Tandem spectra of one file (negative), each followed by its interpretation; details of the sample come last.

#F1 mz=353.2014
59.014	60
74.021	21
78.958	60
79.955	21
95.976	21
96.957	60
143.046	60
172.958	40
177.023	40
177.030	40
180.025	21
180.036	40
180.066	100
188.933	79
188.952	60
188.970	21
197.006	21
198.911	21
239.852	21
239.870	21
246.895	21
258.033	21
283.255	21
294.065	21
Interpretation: Tentative composition C16H33O6S-. Another ion of the same compound would help confirm this. The spectrum may be mixed. RT = 580 s

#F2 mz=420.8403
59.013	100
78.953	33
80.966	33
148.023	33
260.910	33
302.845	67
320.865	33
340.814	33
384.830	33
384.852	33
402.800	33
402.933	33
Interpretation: Likely inorganic or metal-containing ion. The spectrum may be mixed. RT = 581 s

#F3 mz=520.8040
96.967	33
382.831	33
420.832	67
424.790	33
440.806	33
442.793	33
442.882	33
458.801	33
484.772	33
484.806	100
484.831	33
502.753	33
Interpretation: Likely inorganic or metal-containing ion. RT = 582 s

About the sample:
Organism or sample type: Homo sapiens
Mass spectrometer: ABI Sciex 6600 TripleTOF
Preparation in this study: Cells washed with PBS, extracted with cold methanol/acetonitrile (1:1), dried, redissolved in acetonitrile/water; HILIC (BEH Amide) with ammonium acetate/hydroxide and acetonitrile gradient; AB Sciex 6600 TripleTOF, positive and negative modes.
Material: Cultured cells
Strain: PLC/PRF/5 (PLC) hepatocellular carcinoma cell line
Genotype: circLARP2 knockout
This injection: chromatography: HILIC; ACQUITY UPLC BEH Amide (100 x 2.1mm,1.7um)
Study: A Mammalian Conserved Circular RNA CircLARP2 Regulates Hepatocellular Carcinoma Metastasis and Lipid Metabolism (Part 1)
